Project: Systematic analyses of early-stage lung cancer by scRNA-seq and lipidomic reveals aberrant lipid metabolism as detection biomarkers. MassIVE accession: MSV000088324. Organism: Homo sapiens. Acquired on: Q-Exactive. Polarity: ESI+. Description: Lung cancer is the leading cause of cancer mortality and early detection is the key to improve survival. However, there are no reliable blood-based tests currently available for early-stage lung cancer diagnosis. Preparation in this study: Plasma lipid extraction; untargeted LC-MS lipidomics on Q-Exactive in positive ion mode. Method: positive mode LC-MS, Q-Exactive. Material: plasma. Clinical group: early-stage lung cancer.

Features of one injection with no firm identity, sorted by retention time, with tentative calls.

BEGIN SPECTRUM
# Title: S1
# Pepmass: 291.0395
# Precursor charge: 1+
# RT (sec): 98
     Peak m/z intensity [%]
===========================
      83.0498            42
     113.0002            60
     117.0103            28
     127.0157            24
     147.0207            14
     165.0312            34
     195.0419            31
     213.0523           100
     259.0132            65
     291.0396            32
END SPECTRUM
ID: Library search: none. Candidate ion formulas, none certain: C7H17O8P2+ (89% of fragment height). The first would be C7H16O8P2 as [M+H]+. Assuming C7H17O8P2+: peaks explained: 259.0132 C6H13O7P2+, 195.0419 C6H12O5P+, 165.0312 C5H10O4P+, 147.0207 C5H8O3P+, 127.0157 C2H8O4P+, 113.0002 CH6O4P+, 83.0498 C5H7O+. Mass differences fit CH4O to 259.0132.

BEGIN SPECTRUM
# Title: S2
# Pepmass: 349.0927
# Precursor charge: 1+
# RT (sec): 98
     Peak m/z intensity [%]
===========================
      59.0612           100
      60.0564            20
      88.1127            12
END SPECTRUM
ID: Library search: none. Candidate ion formulas, none certain: C10H17N6O6S+ (95% of fragment height). Low-mass fragments fit 88.1127 C5H14N+, 59.0612 C2H7N2+.

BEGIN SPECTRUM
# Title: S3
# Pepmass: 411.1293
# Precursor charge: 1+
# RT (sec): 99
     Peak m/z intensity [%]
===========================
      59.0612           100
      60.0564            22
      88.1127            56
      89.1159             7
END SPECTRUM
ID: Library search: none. Candidate ion formulas, none certain: C20H19N4O6+ (87% of fragment height). Low-mass fragments fit 88.1127 C5H14N+, 59.0612 C2H7N2+.

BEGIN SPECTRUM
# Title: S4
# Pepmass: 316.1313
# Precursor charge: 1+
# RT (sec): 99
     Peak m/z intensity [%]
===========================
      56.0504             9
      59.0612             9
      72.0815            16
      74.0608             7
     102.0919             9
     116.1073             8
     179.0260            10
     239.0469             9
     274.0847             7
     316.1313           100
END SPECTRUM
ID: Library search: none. No confident formula. Mass differences fit C3H6 to 274.0847. Low-mass fragments fit 74.0608 C3H8NO+, 72.0815 C4H10N+, 59.0612 C2H7N2+, 56.0504 C3H6N+.

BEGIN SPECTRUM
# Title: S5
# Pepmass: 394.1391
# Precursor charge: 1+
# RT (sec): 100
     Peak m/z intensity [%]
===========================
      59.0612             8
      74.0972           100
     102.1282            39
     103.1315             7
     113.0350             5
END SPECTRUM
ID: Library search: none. Candidate ion formulas, none certain: C21H20N3O5+ (86% of fragment height). Low-mass fragments fit 102.1282 C6H16N+, 74.0972 C4H12N+, 59.0612 C2H7N2+.

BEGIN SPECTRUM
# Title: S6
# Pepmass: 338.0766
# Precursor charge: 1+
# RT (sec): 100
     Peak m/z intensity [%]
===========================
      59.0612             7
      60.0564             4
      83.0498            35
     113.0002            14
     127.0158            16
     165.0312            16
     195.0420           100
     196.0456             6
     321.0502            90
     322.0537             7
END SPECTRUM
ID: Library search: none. Candidate ion formulas, none certain: C10H17N3O8P+ (88% of fragment height). Mass differences fit NH3 to 321.0502. Low-mass fragments fit 59.0612 C2H7N2+.

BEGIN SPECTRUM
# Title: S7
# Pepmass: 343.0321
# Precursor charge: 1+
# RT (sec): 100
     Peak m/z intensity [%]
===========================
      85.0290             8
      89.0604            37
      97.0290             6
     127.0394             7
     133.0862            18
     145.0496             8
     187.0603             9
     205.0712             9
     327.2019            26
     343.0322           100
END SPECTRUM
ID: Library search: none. No confident formula. Low-mass fragments fit 89.0604 C4H9O2+, 85.0290 C4H5O2+.

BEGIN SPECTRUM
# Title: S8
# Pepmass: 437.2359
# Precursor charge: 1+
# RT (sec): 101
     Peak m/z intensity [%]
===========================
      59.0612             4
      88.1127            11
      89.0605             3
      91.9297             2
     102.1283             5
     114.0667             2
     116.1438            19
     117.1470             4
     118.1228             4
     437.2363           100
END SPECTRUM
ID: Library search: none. No confident formula. Low-mass fragments fit 118.1228 C6H16NO+, 116.1438 C7H18N+, 102.1283 C6H16N+, 89.0605 C4H9O2+, 88.1127 C5H14N+, 59.0612 C2H7N2+.
